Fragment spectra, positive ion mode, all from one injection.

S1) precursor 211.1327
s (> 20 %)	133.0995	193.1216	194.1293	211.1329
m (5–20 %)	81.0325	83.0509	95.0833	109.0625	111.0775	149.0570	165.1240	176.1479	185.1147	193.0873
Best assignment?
Ion C12H19O3+, likely [M+H]+ of C12H18O3; structure open. It comes off at 267 s.

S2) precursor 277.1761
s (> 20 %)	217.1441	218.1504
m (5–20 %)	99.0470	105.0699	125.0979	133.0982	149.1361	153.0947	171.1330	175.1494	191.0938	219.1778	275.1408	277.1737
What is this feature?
Formula candidates: C12H25N2O5+ (48% of fragment height). It comes off at 258 s.

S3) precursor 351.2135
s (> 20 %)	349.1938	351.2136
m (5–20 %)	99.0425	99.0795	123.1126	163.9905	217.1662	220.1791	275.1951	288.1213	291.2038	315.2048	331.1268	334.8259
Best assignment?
The ion is C20H31O5+. This scan alone may not settle the call. It comes off at 274 s.

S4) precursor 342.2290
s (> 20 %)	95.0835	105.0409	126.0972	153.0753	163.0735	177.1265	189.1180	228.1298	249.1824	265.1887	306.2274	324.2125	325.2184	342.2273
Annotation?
Tentative composition C18H32NO5+. This scan alone may not settle the call. It comes off at 268 s.

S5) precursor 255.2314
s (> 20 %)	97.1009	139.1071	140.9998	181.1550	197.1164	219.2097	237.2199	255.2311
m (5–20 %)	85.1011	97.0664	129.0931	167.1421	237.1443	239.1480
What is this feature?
Losses from the precursor: H2O to 237.2199, 2 H2O to 219.2097. By mass alone: 97.1009 C7H13+, 85.1011 C6H13+. It comes off at 267 s.

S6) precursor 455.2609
s (> 20 %)	239.1241 [C11H20NaO4+]
m (5–20 %)	139.1129	207.1350 [C11H20NaO2+]	211.0952 [C11H15O4+]	240.1302	435.2791	452.2839	453.2530
w (≤ 5 %)	222.1538	237.1139	285.1557 [C11H25O8+]	421.2545	421.2767	453.2271
Identity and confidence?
Tentative composition C22H40NaO8+. Confidence 0.62. It comes off at 259 s.

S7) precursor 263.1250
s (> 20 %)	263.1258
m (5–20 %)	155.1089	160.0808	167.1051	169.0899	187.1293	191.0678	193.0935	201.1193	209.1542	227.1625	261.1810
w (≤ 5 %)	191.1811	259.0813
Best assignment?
Tentative composition C13H20NaO4+. This scan alone may not settle the call. It comes off at 275 s.

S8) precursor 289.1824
s (> 20 %)	271.1735 [C15H27O2S+ (H2O lost)]
m (5–20 %)	253.1627 [C15H25OS+ (2 H2O lost)]	272.1756	289.1834 [C15H29O3S+ (precursor)]
w (≤ 5 %)	175.1081	273.1763
Best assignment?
Ion C15H29O3S+, likely [M+H]+ of C15H28O3S; structure open. This scan alone may not settle the call. Confidence 0.74. It comes off at 269 s.

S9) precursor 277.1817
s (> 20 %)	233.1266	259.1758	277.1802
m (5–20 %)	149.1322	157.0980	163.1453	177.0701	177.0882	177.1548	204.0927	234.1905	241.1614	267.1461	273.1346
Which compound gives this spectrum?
Tentative composition C14H29O3S+. This scan alone may not settle the call. Some main peaks are unassigned, so the spectrum may be mixed. It comes off at 266 s.

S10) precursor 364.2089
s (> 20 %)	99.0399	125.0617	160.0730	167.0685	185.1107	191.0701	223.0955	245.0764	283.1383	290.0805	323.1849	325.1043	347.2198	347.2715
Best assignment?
The ion is C18H31NNaO5+. This ion alone may not settle the call. It comes off at 270 s.

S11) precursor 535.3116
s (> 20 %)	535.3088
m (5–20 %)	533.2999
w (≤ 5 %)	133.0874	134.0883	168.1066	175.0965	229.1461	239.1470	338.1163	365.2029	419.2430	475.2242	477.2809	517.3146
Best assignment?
Tentative composition C24H48NaO11+. This ion alone may not settle the call. It comes off at 259 s.

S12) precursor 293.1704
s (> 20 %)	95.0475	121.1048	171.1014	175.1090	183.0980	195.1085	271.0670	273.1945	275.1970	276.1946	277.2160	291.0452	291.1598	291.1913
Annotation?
Unknown. It comes off at 274 s.

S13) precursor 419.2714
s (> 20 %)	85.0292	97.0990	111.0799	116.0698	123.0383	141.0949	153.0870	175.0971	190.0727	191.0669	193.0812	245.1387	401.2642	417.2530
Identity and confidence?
By mass alone: 116.0698 C5H10NO2+, 85.0292 C4H5O2+. It comes off at 261 s.

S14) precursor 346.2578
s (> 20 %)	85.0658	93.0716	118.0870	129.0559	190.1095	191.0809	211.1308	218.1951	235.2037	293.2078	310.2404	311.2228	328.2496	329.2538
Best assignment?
Tentative composition C18H36NO5+. It comes off at 265 s.

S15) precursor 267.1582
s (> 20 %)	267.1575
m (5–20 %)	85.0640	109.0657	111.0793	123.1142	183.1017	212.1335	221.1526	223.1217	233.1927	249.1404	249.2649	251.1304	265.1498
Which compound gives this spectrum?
Tentative composition C15H23O4+. It comes off at 261 s.

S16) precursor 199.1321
s (> 20 %)	93.0737	95.0465	97.0999 [C7H13+]	105.0705 [C8H9+ (C3H10O3 lost)]	107.0825	115.0565	125.0965 [C8H13O+ (C3H6O2 lost)]	135.0782	139.1111 [C9H15O+ (C2H4O2 lost)]	153.0901 [C9H13O2+ (C2H6O lost)]	171.1350	181.1209 [C11H17O2+ (H2O lost)]
m (5–20 %)	154.0915	172.1327
Which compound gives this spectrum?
The ion is C11H19O3+. This scan alone may not settle the call. Confidence 0.96. It comes off at 259 s.
Structure candidates, most likely first: azelaic acid monoethyl ester, CCOC(=O)CCCCCCCC(=O)O as [M+H-H2O]+: 0.10; ethyl (1R,2R)-1,2-dimethyl-6-oxocyclohexane-1-carboxylate, CCOC(=O)C1(C)C(=O)CCCC1C as [M+H]+: 0.04; none of these: 0.86

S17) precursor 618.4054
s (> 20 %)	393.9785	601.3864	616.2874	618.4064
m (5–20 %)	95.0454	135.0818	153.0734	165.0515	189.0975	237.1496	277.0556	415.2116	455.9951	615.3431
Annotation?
No confident match or formula. It comes off at 264 s.

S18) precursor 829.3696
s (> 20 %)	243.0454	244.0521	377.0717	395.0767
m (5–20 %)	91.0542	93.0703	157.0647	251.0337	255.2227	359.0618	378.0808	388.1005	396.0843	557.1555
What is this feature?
By mass alone: 93.0703 C7H9+, 91.0542 C7H7+. It comes off at 267 s.

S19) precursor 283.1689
s (> 20 %)	107.0494 [C7H7O+]	283.1687 [C19H23O2+ (precursor)]
m (5–20 %)	108.0533	147.0797 [C10H11O+]	189.1304	190.1290	265.1591 [C19H21O+ (H2O lost)]
w (≤ 5 %)	95.0901	121.0670	127.0804	143.1425	148.0879	205.1214 [C13H17O2+ (C6H6 lost)]	265.2062
Best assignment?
Ion C19H23O2+, likely [M+H]+ of C19H22O2; structure open. Confidence 0.82. It comes off at 260 s.

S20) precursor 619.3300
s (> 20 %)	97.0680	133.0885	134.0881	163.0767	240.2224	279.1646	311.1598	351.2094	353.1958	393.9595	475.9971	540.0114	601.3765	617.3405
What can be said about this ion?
The ion is C28H52NaO13+. This ion alone may not settle the call. It comes off at 269 s.

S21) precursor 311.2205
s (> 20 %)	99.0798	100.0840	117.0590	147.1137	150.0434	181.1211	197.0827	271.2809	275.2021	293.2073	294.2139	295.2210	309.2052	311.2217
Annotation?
Ion C18H31O4+, likely [M+H]+ of C18H30O4; structure open. It comes off at 269 s.

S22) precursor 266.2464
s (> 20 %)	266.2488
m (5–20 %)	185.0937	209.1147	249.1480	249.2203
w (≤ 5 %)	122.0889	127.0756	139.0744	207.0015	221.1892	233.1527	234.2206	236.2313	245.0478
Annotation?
The ion is C17H32NO+. This scan alone may not settle the call. It comes off at 276 s.

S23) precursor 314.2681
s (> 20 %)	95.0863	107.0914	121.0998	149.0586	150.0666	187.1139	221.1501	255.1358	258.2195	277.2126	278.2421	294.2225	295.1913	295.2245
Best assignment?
The ion is C18H36NO3+. Some main peaks are unassigned, so the spectrum may be mixed. It comes off at 273 s.

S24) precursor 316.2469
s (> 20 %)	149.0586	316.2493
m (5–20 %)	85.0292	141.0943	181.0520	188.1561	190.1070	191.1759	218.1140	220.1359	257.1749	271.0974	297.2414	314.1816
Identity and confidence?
Tentative composition C17H34NO4+. This scan alone may not settle the call. It comes off at 263 s.

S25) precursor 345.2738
s (> 20 %)	226.2158 [C14H28NO+]	345.2743 [C18H37N2O4+ (precursor)]
m (5–20 %)	227.2199
What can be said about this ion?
Tentatively CCCCCCCCCCCC(=O)NCCN(CCO)CC(=O)O or a related isomer (C18H36N2O4, [M+H]+). Class: Carboxylic acids and derivatives. Confidence 0.70. It comes off at 273 s.
Structure candidates for C18H36N2O4 [M+H]+, most likely first: CCCCCCCCCCCC(=O)NCCN(CCO)CC(=O)O: 0.70; none of these: 0.30

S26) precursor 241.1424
s (> 20 %)	227.1274 [C12H19O4+ (CH2 lost)]	228.1322	241.1420 [C13H21O4+ (precursor)]
m (5–20 %)	135.1174 [C10H15+]	139.0747 [C8H11O2+]	143.1123	163.1094	181.1176	182.1221	183.0939	213.1047	219.1901	223.0969	225.1823
Annotation?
Tentative composition C13H21O4+. Confidence 0.81. It comes off at 273 s.

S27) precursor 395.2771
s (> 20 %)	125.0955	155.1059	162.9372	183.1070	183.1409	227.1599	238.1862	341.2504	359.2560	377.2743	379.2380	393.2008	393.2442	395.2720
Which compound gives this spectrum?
Tentative composition C23H39O5+. This scan alone may not settle the call. Some main peaks are unassigned, so the spectrum may be mixed. It comes off at 275 s.

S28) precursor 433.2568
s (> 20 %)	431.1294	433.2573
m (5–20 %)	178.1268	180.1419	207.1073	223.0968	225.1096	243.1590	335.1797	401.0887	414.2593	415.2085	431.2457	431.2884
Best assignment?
Tentative composition C23H38NaO6+. This ion alone may not settle the call. It comes off at 271 s.

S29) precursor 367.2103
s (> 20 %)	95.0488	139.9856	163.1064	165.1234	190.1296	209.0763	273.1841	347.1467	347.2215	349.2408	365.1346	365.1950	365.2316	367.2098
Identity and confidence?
Tentative composition C18H32NaO6+. This spectrum alone may not be enough to confirm it. Some main peaks are unassigned, so the spectrum may be mixed. It comes off at 265 s.

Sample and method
Sample origin: Homo sapiens
Acquired on: maXis
Study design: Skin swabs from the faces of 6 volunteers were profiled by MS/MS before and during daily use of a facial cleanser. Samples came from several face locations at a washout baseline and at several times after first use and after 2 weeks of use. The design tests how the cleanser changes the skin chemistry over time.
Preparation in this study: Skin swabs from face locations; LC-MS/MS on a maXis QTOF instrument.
Material: facial skin swab
Time: day 1, 8 hours after first use
Treatment: Colgate facial cleanser
Project: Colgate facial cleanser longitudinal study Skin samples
Keywords: Facial cleanser, skin, temporal
Repository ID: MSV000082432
